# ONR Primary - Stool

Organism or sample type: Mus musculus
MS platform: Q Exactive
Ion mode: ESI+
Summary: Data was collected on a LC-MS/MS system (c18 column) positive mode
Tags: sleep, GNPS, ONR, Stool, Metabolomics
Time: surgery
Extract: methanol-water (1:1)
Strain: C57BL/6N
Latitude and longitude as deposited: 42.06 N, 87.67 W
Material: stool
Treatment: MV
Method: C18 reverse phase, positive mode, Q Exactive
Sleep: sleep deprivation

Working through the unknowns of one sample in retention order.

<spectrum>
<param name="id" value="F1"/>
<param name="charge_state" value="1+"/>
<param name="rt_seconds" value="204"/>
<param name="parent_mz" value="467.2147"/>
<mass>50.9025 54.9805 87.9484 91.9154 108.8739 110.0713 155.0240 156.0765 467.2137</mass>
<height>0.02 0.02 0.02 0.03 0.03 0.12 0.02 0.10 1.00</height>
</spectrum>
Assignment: Ion formula C24H32N2NaO6+; adduct and structure open. Another ion of the same compound would help confirm this.

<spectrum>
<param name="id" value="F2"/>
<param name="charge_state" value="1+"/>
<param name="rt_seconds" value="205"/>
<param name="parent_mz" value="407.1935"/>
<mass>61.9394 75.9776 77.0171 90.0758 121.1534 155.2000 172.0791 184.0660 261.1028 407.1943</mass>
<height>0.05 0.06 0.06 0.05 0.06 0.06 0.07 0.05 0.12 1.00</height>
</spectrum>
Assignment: Ion formula C22H28N2NaO4+; adduct and structure open. Another ion of the same compound would help confirm this.

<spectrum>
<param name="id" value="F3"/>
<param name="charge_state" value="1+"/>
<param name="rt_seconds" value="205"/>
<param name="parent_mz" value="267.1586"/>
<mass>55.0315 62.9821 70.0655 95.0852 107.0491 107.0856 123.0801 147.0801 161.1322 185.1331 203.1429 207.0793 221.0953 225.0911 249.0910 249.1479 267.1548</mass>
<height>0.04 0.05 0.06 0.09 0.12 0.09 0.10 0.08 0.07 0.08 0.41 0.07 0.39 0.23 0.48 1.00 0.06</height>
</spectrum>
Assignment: Ion C15H23O4+, likely [M+H]+ of C15H22O4; structure open. Estimated probability 0.89.
Annotated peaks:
249.1479 C15H21O3+
203.1429 C14H19O+
185.1331 C14H17+
161.1322 C12H17+
147.0801 C10H11O+
123.0801 C8H11O+
107.0856 C8H11+
107.0491 C7H7O+
95.0852 C7H11+

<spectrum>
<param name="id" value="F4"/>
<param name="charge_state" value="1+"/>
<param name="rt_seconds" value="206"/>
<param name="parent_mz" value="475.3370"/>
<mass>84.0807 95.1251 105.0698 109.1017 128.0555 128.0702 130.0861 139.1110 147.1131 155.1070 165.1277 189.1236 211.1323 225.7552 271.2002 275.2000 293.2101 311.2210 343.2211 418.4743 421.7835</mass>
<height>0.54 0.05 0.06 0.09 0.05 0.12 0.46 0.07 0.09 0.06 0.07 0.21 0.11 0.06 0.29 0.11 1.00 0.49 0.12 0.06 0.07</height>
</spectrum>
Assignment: Tentative composition C24H47N2O7+. Estimated probability 0.59.
Annotated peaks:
343.2211 C17H31N2O5+
311.2210 C18H31O4+
271.2002 C14H27N2O3+
211.1323 C12H19O3+
189.1236 C8H17N2O3+
165.1277 C11H17O+
155.1070 C9H15O2+
147.1131 C6H15N2O2+
139.1110 C9H15O+
130.0861 C6H12NO2+
128.0702 C6H10NO2+
109.1017 C8H13+
105.0698 C8H9+
84.0807 C5H10N+

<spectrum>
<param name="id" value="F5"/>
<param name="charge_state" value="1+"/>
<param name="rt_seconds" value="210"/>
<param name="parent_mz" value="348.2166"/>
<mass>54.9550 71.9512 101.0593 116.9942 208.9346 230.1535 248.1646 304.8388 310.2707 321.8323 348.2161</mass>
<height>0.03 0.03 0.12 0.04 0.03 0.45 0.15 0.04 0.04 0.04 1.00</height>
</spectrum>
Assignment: Ion C20H30NO4+, likely [M+H]+ of C20H29NO4; structure open. Estimated probability 0.84.
Annotated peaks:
348.2161 precursor
248.1646 C15H22NO2+
230.1535 C15H20NO+
101.0593 C5H9O2+

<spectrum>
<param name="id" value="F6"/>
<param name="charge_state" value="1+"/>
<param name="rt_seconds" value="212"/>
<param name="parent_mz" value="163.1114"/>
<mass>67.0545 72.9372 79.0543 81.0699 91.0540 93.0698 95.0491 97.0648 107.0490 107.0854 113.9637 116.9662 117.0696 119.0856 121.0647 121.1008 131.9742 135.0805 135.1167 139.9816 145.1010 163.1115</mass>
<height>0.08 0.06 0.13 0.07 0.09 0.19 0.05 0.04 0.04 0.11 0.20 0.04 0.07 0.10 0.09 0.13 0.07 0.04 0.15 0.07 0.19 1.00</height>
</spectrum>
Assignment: Ion formula C11H15O+; adduct and structure open. Estimated probability 1.00.
Annotated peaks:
163.1115 precursor
145.1010 C11H13+
135.1167 C10H15+
135.0805 C9H11O+
121.1008 C9H13+
121.0647 C8H9O+
119.0856 C9H11+
117.0696 C9H9+
107.0854 C8H11+
107.0490 C7H7O+
97.0648 C6H9O+
95.0491 C6H7O+
93.0698 C7H9+
91.0540 C7H7+
81.0699 C6H9+
79.0543 C6H7+
67.0545 C5H7+

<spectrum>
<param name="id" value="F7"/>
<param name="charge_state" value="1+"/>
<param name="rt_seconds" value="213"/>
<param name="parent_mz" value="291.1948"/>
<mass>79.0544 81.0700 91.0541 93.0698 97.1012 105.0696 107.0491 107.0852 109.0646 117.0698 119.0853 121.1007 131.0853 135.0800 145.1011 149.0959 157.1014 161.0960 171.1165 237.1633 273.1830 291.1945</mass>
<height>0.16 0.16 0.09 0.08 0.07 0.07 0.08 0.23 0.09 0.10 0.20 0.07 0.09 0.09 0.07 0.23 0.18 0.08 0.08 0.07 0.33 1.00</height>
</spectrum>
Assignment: Ion formula C18H27O3+; adduct and structure open. Estimated probability 1.00.
Annotated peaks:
291.1945 precursor
237.1633 C18H21+
171.1165 C13H15+
161.0960 C11H13O+
157.1014 C12H13+
149.0959 C10H13O+
145.1011 C11H13+
135.0800 C9H11O+
131.0853 C10H11+
121.1007 C9H13+
119.0853 C9H11+
117.0698 C9H9+
109.0646 C7H9O+
107.0852 C8H11+
107.0491 C7H7O+
105.0696 C8H9+
97.1012 C7H13+
93.0698 C7H9+
91.0541 C7H7+
81.0700 C6H9+
79.0544 C6H7+

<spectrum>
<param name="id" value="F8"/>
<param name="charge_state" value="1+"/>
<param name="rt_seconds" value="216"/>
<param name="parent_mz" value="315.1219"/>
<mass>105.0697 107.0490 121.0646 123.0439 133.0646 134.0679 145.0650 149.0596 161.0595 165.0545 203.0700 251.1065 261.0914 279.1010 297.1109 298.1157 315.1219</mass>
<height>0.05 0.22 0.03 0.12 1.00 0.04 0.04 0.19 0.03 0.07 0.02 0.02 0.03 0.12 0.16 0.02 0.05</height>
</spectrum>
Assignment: Tentatively 6-Hydroxyenterolactone, O=C1OCC(Cc2cccc(O)c2)C1Cc1cc(O)ccc1O or a related isomer (C18H18O5, [M+H]+). Likely class: Furanoid lignans. Estimated probability 0.52.
Chance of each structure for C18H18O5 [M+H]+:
5-Hydroxyenterolactone, O=C1OCC(Cc2cccc(O)c2)C1Cc1cc(O)cc(O)c1: 0.26
4'-Hydroxyenterolactone, O=C1OCC(Cc2ccc(O)c(O)c2)C1Cc1cccc(O)c1: 0.10
4-Hydroxyenterolactone, O=C1OCC(Cc2cccc(O)c2)C1Cc1ccc(O)c(O)c1: 0.08
6'-Hydroxyenterolactone, O=C1OCC(Cc2cc(O)ccc2O)C1Cc1cccc(O)c1: 0.04
6-Hydroxyenterolactone, O=C1OCC(Cc2cccc(O)c2)C1Cc1cc(O)ccc1O: 0.04
not listed: 0.48
Annotated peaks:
315.1219 precursor
297.1109 C18H17O4+
279.1010 C18H15O3+
165.0545 C9H9O3+
149.0596 C9H9O2+
145.0650 C10H9O+
133.0646 C9H9O+
123.0439 C7H7O2+
107.0490 C7H7O+
105.0697 C8H9+
